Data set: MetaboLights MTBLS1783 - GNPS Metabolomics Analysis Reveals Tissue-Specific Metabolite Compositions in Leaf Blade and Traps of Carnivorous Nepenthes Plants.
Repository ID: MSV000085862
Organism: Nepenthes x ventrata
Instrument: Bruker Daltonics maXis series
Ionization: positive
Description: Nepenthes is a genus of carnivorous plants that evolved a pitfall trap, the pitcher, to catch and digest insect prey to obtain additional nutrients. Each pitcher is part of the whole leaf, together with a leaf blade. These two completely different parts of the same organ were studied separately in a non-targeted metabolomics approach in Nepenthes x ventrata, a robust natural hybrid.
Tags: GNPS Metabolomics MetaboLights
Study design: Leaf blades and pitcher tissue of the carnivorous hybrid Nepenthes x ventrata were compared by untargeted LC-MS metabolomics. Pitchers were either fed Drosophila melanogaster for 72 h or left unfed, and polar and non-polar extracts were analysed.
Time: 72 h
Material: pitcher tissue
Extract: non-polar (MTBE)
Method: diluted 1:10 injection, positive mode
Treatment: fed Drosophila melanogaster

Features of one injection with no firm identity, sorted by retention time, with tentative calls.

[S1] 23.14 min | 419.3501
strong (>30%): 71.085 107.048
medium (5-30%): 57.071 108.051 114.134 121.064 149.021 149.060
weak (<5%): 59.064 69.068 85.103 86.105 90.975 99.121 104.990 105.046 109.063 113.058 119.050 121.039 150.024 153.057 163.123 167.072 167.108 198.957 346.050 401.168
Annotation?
Fragment formulas: 149.060 C9H9O2+, 107.048 C7H7O+, 71.085 C5H11+. C27H47O3+; most likely C27H46O3 as [M+H]+. No structure assigned. (p = 0.94).
Chance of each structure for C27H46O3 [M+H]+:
- 0.29 octadecyl 3-(4-hydroxyphenyl)propanoate, CCCCCCCCCCCCCCCCCCOC(=O)CCc1ccc(O)cc1
- 0.71 not listed

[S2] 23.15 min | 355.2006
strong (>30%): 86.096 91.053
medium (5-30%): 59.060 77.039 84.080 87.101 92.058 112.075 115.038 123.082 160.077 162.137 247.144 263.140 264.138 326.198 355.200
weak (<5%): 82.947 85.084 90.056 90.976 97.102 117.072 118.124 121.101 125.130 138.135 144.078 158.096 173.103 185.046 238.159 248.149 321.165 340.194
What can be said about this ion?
Best ion formula, uncertain: C21H27N2O3+. This scan alone may not settle the call. (p = 0.81)

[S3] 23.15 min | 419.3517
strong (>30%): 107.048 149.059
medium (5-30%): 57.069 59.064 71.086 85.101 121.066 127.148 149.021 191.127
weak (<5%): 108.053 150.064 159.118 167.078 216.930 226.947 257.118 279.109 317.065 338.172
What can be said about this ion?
Fragment formulas: 149.059 C9H9O2+, 121.066 C8H9O+, 107.048 C7H7O+, 85.101 C6H13+, 71.086 C5H11+, 57.069 C4H9+. C27H47O3+; most likely C27H46O3 as [M+H]+. No structure assigned. (p = 0.95).
Chance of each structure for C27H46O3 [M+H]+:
- 0.29 octadecyl 3-(4-hydroxyphenyl)propanoate, CCCCCCCCCCCCCCCCCCOC(=O)CCc1ccc(O)cc1
- 0.71 not listed

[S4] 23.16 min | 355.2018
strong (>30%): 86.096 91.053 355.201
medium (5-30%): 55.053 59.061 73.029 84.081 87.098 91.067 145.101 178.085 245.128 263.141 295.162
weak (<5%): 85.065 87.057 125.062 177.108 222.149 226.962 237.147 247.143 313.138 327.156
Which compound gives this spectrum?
Best ion formula, uncertain: C21H27N2O3+. This scan alone may not settle the call. (p = 0.77)

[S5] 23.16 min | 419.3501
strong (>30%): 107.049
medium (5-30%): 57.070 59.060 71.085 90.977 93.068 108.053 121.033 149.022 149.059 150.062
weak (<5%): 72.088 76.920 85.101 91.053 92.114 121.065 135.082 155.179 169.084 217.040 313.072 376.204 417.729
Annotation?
Main product ions: 149.059 C9H9O2+, 121.065 C8H9O+, 107.049 C7H7O+, 71.085 C5H11+, 57.070 C4H9+. C27H47O3+; most likely C27H46O3 as [M+H]+. No structure assigned. (p = 0.93).
Chance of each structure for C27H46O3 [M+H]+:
- 0.29 octadecyl 3-(4-hydroxyphenyl)propanoate, CCCCCCCCCCCCCCCCCCOC(=O)CCc1ccc(O)cc1
- 0.71 not listed

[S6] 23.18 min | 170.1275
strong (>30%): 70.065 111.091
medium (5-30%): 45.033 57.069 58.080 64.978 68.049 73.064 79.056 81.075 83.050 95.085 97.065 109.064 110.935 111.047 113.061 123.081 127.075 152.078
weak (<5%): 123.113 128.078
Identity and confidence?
C8H16N3O+; most likely C8H15N3O as [M+H]+. No structure assigned. This scan alone may not settle the call. (p = 0.78)

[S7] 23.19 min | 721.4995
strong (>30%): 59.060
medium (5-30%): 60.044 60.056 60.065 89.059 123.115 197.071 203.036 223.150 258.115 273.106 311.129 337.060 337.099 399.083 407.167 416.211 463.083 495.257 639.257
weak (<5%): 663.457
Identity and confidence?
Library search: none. Formula: undetermined. Low-mass fragments fit 89.059 C4H9O2+, 60.044 C2H6NO+, 59.060 C2H7N2+.

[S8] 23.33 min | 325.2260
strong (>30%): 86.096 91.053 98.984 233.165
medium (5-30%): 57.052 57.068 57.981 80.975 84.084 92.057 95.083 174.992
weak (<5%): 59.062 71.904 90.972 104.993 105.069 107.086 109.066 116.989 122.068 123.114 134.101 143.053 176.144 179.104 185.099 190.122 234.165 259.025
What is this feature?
[M]+ of C21H29N2O, probably Denatonium, CC[N+](CC)(CC(=O)Nc1c(C)cccc1C)Cc1ccccc1. Likely class: Carboxylic acids and derivatives. (p = 0.87).
Chance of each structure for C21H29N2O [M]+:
- 0.87 Denatonium, CC[N+](CC)(CC(=O)Nc1c(C)cccc1C)Cc1ccccc1
- 0.13 not listed

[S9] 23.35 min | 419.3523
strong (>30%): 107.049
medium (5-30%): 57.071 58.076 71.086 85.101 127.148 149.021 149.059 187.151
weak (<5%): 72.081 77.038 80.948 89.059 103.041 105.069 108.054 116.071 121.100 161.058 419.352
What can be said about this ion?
C27H47O3+; most likely C27H46O3 as [M+H]+. No structure assigned. (p = 0.95).
Chance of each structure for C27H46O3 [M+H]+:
- 0.29 octadecyl 3-(4-hydroxyphenyl)propanoate, CCCCCCCCCCCCCCCCCCOC(=O)CCc1ccc(O)cc1
- 0.71 not listed

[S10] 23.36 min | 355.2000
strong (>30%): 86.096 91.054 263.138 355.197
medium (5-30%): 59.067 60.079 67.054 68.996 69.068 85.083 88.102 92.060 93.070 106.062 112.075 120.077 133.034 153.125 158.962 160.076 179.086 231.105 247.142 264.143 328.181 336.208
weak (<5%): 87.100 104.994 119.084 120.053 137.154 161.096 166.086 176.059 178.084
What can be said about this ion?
Best ion formula, uncertain: C21H27N2O3+. This scan alone may not settle the call. (p = 0.79)

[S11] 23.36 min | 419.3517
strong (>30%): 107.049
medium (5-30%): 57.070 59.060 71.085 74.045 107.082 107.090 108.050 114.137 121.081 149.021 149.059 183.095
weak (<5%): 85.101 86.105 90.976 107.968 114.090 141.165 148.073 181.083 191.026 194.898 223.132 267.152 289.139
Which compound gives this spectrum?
C27H47O3+; most likely C27H46O3 as [M+H]+. No structure assigned. This scan alone may not settle the call. (p = 0.92).
Chance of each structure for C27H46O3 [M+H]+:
- 0.26 octadecyl 3-(4-hydroxyphenyl)propanoate, CCCCCCCCCCCCCCCCCCOC(=O)CCc1ccc(O)cc1
- 0.74 not listed

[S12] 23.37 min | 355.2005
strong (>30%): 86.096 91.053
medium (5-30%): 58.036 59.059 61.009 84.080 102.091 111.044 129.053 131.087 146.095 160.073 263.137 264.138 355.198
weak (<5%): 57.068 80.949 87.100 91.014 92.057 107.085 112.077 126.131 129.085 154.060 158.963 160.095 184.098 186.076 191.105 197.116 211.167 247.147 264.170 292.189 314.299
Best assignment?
Best ion formula, uncertain: C21H27N2O3+. This scan alone may not settle the call. (p = 0.79)

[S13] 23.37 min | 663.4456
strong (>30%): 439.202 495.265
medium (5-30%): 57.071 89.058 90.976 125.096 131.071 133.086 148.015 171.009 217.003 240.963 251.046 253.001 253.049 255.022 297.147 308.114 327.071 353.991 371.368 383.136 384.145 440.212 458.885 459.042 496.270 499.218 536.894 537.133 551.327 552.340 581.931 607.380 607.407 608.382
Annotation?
C42H64O4P+; most likely C42H63O4P as [M+H]+. No structure assigned. This scan alone may not settle the call. (p = 0.83).
Chance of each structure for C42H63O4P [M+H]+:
- 0.29 Tris(2,4-di-tert-butylphenyl)phosphate, CC(C)(C)c1ccc(OP(=O)(Oc2ccc(C(C)(C)C)cc2C(C)(C)C)Oc2ccc(C(C)(C)C)cc2C(C)(C)C)c(C(C)(C)C)c1
- 0.05 tris(2,6-ditert-butylphenyl) phosphate, CC(C)(C)c1cccc(C(C)(C)C)c1OP(=O)(Oc1c(C(C)(C)C)cccc1C(C)(C)C)Oc1c(C(C)(C)C)cccc1C(C)(C)C
- 0.05 tris(2,5-ditert-butylphenyl) phosphate, CC(C)(C)c1ccc(C(C)(C)C)c(OP(=O)(Oc2cc(C(C)(C)C)ccc2C(C)(C)C)Oc2cc(C(C)(C)C)ccc2C(C)(C)C)c1
- 0.04 tris(2,3-ditert-butylphenyl) phosphate, CC(C)(C)c1cccc(OP(=O)(Oc2cccc(C(C)(C)C)c2C(C)(C)C)Oc2cccc(C(C)(C)C)c2C(C)(C)C)c1C(C)(C)C
- 0.57 not listed

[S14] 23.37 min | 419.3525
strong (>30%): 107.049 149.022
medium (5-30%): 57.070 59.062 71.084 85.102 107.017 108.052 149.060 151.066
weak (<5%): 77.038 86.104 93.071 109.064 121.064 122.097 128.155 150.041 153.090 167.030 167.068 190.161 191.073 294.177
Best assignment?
Assigned ions: 149.060 C9H9O2+, 107.049 C7H7O+, 71.084 C5H11+, 57.070 C4H9+. C27H47O3+; most likely C27H46O3 as [M+H]+. No structure assigned. (p = 0.94).
Chance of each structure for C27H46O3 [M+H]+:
- 0.29 octadecyl 3-(4-hydroxyphenyl)propanoate, CCCCCCCCCCCCCCCCCCOC(=O)CCc1ccc(O)cc1
- 0.71 not listed

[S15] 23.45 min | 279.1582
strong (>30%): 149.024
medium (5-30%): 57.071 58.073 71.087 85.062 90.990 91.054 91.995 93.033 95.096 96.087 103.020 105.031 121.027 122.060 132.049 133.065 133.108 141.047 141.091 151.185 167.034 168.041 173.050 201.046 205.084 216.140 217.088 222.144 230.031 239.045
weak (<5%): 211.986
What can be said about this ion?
C16H23O4+; most likely C16H22O4 as [M+H]+. No structure assigned. Likely class: Benzene and substituted derivatives. (p = 0.86).
Chance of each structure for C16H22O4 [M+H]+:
- 0.10 Octyl hydrogen phthalate, CCCCCCCCOC(=O)c1ccccc1C(=O)O
- 0.06 Diisobutyl phthalate, CC(C)COC(=O)c1ccccc1C(=O)OCC(C)C
- 0.05 Dibutyl phthalate, CCCCOC(=O)c1ccccc1C(=O)OCCCC
- 0.05 2-(5-methylheptoxycarbonyl)benzoic acid, CCC(C)CCCCOC(=O)c1ccccc1C(=O)O
- 0.74 not listed
